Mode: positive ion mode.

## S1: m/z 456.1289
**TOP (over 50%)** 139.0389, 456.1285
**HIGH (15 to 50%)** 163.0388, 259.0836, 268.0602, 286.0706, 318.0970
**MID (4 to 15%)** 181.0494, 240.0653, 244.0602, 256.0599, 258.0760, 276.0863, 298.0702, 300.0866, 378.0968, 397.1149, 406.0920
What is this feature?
Ion formula probably C23H22NO9+. Confidence 0.66. RT 2.1 min.
Peak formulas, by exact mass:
- 139.0389: C7H7O3+
- 163.0388: C9H7O3+
- 181.0494: C9H9O4+
- 240.0653: C14H10NO3+
- 244.0602: C13H10NO4+
- 256.0599: C14H10NO4+
- 258.0760: C14H12NO4+
- 259.0836: C14H13NO4+•
- 268.0602: C15H10NO4+
- 276.0863: C14H14NO5+
- 286.0706: C15H12NO5+
- 298.0702: C16H12NO5+
- 300.0866: C16H14NO5+
- 318.0970: C16H16NO6+
- 378.0968: C21H16NO6+ loss of C2H6O3
- 397.1149: C21H19NO7+•
- 406.0920: C22H16NO7+ loss of CH6O2
- 456.1285: C23H22NO9+ precursor

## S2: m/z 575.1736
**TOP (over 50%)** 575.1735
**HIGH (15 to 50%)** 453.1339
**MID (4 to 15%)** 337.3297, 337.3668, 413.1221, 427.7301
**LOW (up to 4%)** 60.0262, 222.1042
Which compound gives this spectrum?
Ion C26H32NaO13+, likely [M+Na]+ of C26H32O13; structure open. RT 2.5 min.

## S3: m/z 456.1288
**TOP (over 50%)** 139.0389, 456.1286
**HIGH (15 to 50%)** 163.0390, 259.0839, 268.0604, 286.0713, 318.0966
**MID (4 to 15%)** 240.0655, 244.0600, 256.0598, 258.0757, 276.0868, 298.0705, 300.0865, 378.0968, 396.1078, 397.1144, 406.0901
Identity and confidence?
Ion formula probably C23H22NO9+. Confidence 0.66. RT 2.1 min.
Peak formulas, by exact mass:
- 139.0389: C7H7O3+
- 163.0390: C9H7O3+
- 240.0655: C14H10NO3+
- 244.0600: C13H10NO4+
- 256.0598: C14H10NO4+
- 258.0757: C14H12NO4+
- 259.0839: C14H13NO4+•
- 268.0604: C15H10NO4+
- 276.0868: C14H14NO5+
- 286.0713: C15H12NO5+
- 298.0705: C16H12NO5+
- 300.0865: C16H14NO5+
- 318.0966: C16H16NO6+
- 378.0968: C21H16NO6+ loss of C2H6O3
- 396.1078: C21H18NO7+ loss of C2H4O2
- 397.1144: C21H19NO7+•
- 456.1286: C23H22NO9+ precursor

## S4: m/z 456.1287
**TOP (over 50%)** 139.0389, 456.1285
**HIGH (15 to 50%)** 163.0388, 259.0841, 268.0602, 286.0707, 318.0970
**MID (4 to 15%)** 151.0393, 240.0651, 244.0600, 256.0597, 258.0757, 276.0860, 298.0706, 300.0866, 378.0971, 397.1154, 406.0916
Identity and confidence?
Ion formula probably C23H22NO9+. Confidence 0.66. RT 2.1 min.
Peak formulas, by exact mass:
- 139.0389: C7H7O3+
- 151.0393: C8H7O3+
- 163.0388: C9H7O3+
- 240.0651: C14H10NO3+
- 244.0600: C13H10NO4+
- 256.0597: C14H10NO4+
- 258.0757: C14H12NO4+
- 259.0841: C14H13NO4+•
- 268.0602: C15H10NO4+
- 276.0860: C14H14NO5+
- 286.0707: C15H12NO5+
- 298.0706: C16H12NO5+
- 300.0866: C16H14NO5+
- 318.0970: C16H16NO6+
- 378.0971: C21H16NO6+ loss of C2H6O3
- 397.1154: C21H19NO7+•
- 406.0916: C22H16NO7+ loss of CH6O2
- 456.1285: C23H22NO9+ precursor

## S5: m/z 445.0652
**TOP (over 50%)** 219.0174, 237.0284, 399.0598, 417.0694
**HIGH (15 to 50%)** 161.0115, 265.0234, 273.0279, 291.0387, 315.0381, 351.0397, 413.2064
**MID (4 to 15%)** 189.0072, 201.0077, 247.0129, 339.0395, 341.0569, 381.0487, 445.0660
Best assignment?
Likely metal adduct ion. Confidence 0.63. RT 3.3 min.

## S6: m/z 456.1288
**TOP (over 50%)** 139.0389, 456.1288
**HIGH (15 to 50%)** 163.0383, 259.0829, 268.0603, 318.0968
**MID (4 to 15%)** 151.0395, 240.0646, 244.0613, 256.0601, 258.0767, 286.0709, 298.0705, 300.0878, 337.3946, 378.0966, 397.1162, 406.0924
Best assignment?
Ion formula probably C23H22NO9+. Confidence 0.66. RT 2.1 min.
Peak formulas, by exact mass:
- 139.0389: C7H7O3+
- 151.0395: C8H7O3+
- 163.0383: C9H7O3+
- 240.0646: C14H10NO3+
- 244.0613: C13H10NO4+
- 256.0601: C14H10NO4+
- 258.0767: C14H12NO4+
- 259.0829: C11H15O7+
- 268.0603: C15H10NO4+
- 286.0709: C15H12NO5+
- 298.0705: C16H12NO5+
- 300.0878: C16H14NO5+
- 318.0968: C16H16NO6+
- 378.0966: C21H16NO6+ loss of C2H6O3
- 397.1162: C21H19NO7+•
- 406.0924: C22H16NO7+ loss of CH6O2
- 456.1288: C23H22NO9+ precursor

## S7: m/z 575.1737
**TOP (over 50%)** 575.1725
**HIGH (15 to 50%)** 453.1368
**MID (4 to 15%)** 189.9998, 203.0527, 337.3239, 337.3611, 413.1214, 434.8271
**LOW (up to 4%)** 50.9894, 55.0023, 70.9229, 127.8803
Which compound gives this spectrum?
Ion formula probably C26H32NaO13+. Confidence 0.86. RT 2.5 min.
Peak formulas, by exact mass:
- 203.0527: C6H12NaO6+
- 413.1214: C20H22NaO8+
- 453.1368: C19H26NaO11+
- 575.1725: C26H32NaO13+ precursor

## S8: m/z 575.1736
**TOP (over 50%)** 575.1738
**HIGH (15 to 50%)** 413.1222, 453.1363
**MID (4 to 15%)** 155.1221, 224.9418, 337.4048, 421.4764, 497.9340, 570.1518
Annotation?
Ion formula probably C26H32NaO13+. Confidence 0.85. RT 2.1 min.
Peak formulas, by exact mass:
- 413.1222: C20H22NaO8+
- 453.1363: C19H26NaO11+
- 575.1738: C26H32NaO13+ precursor

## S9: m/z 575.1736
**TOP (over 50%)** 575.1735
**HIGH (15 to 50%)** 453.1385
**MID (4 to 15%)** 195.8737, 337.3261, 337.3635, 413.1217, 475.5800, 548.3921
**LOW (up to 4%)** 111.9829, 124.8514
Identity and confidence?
Ion formula probably C26H32NaO13+. A better scan would help confirm this. Confidence 0.82. RT 2.6 min.
Peak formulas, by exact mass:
- 413.1217: C20H22NaO8+
- 575.1735: C26H32NaO13+ precursor

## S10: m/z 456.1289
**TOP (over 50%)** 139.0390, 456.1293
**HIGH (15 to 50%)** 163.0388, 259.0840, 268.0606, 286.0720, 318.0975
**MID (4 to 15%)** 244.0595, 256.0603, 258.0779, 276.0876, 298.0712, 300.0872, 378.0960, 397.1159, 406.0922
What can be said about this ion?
Ion formula probably C23H22NO9+. Confidence 0.66. RT 3.1 min.
Peak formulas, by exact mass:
- 139.0390: C7H7O3+
- 163.0388: C9H7O3+
- 244.0595: C13H10NO4+
- 256.0603: C14H10NO4+
- 258.0779: C14H12NO4+
- 259.0840: C14H13NO4+•
- 268.0606: C15H10NO4+
- 276.0876: C14H14NO5+
- 286.0720: C15H12NO5+
- 298.0712: C16H12NO5+
- 300.0872: C16H14NO5+
- 318.0975: C16H16NO6+
- 378.0960: C21H16NO6+ loss of C2H6O3
- 406.0922: C22H16NO7+ loss of CH6O2
- 456.1293: C23H22NO9+ precursor

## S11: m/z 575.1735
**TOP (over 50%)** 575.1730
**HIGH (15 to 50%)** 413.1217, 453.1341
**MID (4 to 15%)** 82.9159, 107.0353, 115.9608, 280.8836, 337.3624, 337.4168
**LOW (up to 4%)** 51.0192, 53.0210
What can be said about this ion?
Ion formula probably C26H32NaO13+. A better scan would help confirm this. RT 2.5 min.

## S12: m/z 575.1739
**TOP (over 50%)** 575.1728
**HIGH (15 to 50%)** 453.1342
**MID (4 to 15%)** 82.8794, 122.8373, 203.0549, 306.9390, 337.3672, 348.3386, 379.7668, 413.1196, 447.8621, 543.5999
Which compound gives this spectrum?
Ion formula probably C26H32NaO13+. A better scan would help confirm this. RT 2.3 min.

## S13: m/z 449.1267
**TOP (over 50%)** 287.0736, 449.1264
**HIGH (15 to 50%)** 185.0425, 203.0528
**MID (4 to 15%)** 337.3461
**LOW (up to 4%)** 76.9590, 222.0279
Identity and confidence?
Tentatively CC(=O)OCC1OC(OC2(CO)OC(CO)C(O)C2O)C(O)C(O)C1OC(C)=O or a related isomer (C16H26O13, [M+Na]+). Confidence 0.50. RT 2.6 min.
Peak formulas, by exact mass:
- 185.0425: C6H10NaO5+
- 203.0528: C6H12NaO6+
- 287.0736: C10H16NaO8+
- 449.1264: C16H26NaO13+ precursor

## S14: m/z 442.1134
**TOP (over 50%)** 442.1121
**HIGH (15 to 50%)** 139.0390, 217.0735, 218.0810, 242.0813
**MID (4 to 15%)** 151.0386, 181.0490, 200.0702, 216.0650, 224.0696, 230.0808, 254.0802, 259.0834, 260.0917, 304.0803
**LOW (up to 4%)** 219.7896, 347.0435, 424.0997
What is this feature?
Likely calcium adduct ion: CaC16H24N3O9+. Confidence 0.57. RT 2.0 min.

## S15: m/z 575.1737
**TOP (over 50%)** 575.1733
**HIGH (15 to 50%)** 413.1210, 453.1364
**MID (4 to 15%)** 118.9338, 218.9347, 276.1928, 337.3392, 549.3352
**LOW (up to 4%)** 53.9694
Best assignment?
Ion formula probably C26H32NaO13+. Confidence 0.85. RT 2.6 min.
Peak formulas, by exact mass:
- 413.1210: C20H22NaO8+
- 453.1364: C19H26NaO11+
- 575.1733: C26H32NaO13+ precursor

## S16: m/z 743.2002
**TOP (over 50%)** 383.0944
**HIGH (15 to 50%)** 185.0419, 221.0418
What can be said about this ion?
Ion formula probably C30H40NaO20+. Confidence 0.90. RT 3.3 min.
Peak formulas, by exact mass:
- 185.0419: C6H10NaO5+
- 221.0418: C9H10NaO5+
- 383.0944: C15H20NaO10+

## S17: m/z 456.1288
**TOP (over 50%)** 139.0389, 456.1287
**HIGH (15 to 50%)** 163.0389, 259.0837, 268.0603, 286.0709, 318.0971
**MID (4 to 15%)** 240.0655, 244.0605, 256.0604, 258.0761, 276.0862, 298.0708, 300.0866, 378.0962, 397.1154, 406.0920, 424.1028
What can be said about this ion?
Ion formula probably C23H22NO9+. Confidence 0.66. RT 2.0 min.
Peak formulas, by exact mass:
- 139.0389: C7H7O3+
- 163.0389: C9H7O3+
- 240.0655: C14H10NO3+
- 244.0605: C13H10NO4+
- 256.0604: C14H10NO4+
- 258.0761: C14H12NO4+
- 259.0837: C14H13NO4+•
- 268.0603: C15H10NO4+
- 276.0862: C14H14NO5+
- 286.0709: C15H12NO5+
- 298.0708: C16H12NO5+
- 300.0866: C16H14NO5+
- 318.0971: C16H16NO6+
- 378.0962: C21H16NO6+ loss of C2H6O3
- 397.1154: C21H19NO7+•
- 406.0920: C22H16NO7+ loss of CH6O2
- 424.1028: C22H18NO8+ loss of CH4O
- 456.1287: C23H22NO9+ precursor

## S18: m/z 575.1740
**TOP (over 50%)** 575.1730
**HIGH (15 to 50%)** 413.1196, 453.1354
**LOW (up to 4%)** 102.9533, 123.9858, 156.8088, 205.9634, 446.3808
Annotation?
Ion formula probably C26H32NaO13+. Confidence 0.71. RT 2.3 min.
Peak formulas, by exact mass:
- 413.1196: C20H22NaO8+
- 453.1354: C19H26NaO11+
- 575.1730: C26H32NaO13+ precursor

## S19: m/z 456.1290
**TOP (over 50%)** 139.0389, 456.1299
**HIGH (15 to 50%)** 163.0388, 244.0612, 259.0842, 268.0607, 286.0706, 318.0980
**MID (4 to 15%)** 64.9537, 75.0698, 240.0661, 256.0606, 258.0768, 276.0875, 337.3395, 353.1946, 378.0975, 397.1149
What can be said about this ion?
Ion formula probably C23H22NO9+. Confidence 0.66. RT 3.1 min.
Peak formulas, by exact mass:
- 139.0389: C7H7O3+
- 163.0388: C9H7O3+
- 240.0661: C14H10NO3+
- 244.0612: C13H10NO4+
- 256.0606: C14H10NO4+
- 258.0768: C14H12NO4+
- 259.0842: C14H13NO4+•
- 268.0607: C15H10NO4+
- 276.0875: C14H14NO5+
- 286.0706: C15H12NO5+
- 318.0980: C16H16NO6+
- 378.0975: C21H16NO6+ loss of C2H6O3
- 456.1299: C23H22NO9+ precursor

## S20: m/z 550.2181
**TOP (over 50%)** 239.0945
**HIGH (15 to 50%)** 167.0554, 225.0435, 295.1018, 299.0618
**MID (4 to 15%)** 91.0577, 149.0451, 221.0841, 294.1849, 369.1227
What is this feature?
Likely siloxane background ion. Confidence 0.95. RT 2.3 min.

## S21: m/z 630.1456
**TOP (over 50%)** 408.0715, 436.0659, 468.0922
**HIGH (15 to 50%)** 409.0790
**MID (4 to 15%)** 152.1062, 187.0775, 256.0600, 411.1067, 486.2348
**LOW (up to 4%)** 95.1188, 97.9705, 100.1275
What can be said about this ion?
Precursor loses C6H10O5 to 468.0922. Candidate ion formulas, none certain: C29H28NO15+ (80% of fragment height). If right, neutral C29H24O15, [M+NH4]+. If C29H28NO15+: assigned ions: 468.0922 C23H18NO10+, 436.0659 C22H14NO9+, 411.1067 C22H19O8+, 409.0790 C18H17O11+, 408.0715 C21H14NO8+, 256.0600 C14H10NO4+, 152.1062 C9H14NO+. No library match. RT 3.2 min.

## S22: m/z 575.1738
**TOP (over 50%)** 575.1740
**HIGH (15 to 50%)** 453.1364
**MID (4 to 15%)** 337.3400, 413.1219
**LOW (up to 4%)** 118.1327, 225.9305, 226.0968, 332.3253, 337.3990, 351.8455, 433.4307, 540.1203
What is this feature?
Ion formula probably C26H32NaO13+. Confidence 0.84. RT 2.6 min.
Peak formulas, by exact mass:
- 226.0968: C13H15NaO2+•
- 413.1219: C20H22NaO8+
- 453.1364: C19H26NaO11+
- 575.1740: C26H32NaO13+ precursor

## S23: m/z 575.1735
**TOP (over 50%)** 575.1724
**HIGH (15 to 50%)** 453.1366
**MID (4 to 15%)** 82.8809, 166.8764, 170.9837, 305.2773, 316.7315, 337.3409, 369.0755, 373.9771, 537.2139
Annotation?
Ion formula probably C26H32NaO13+. RT 2.8 min.

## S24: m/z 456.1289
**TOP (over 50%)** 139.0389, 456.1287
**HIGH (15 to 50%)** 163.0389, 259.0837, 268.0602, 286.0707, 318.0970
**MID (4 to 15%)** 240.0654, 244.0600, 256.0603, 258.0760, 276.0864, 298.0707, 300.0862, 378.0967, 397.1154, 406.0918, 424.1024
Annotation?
Ion formula probably C23H22NO9+. Confidence 0.66. RT 2.0 min.
Peak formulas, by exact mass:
- 139.0389: C7H7O3+
- 163.0389: C9H7O3+
- 240.0654: C14H10NO3+
- 244.0600: C13H10NO4+
- 256.0603: C14H10NO4+
- 258.0760: C14H12NO4+
- 259.0837: C14H13NO4+•
- 268.0602: C15H10NO4+
- 276.0864: C14H14NO5+
- 286.0707: C15H12NO5+
- 298.0707: C16H12NO5+
- 300.0862: C16H14NO5+
- 318.0970: C16H16NO6+
- 378.0967: C21H16NO6+ loss of C2H6O3
- 397.1154: C21H19NO7+•
- 406.0918: C22H16NO7+ loss of CH6O2
- 424.1024: C22H18NO8+ loss of CH4O
- 456.1287: C23H22NO9+ precursor

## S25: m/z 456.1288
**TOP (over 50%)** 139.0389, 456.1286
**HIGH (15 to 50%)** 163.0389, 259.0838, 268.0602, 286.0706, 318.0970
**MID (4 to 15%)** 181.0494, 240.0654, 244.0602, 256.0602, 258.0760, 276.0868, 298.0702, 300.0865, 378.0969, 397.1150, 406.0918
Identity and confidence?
Ion formula probably C23H22NO9+. Confidence 0.66. RT 2.1 min.
Peak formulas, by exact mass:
- 139.0389: C7H7O3+
- 163.0389: C9H7O3+
- 181.0494: C9H9O4+
- 240.0654: C14H10NO3+
- 244.0602: C13H10NO4+
- 256.0602: C14H10NO4+
- 258.0760: C14H12NO4+
- 259.0838: C14H13NO4+•
- 268.0602: C15H10NO4+
- 276.0868: C14H14NO5+
- 286.0706: C15H12NO5+
- 298.0702: C16H12NO5+
- 300.0865: C16H14NO5+
- 318.0970: C16H16NO6+
- 378.0969: C21H16NO6+ loss of C2H6O3
- 397.1150: C21H19NO7+•
- 406.0918: C22H16NO7+ loss of CH6O2
- 456.1286: C23H22NO9+ precursor

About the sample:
Organism: Calathea
MS platform: Orbitrap Fusion
Study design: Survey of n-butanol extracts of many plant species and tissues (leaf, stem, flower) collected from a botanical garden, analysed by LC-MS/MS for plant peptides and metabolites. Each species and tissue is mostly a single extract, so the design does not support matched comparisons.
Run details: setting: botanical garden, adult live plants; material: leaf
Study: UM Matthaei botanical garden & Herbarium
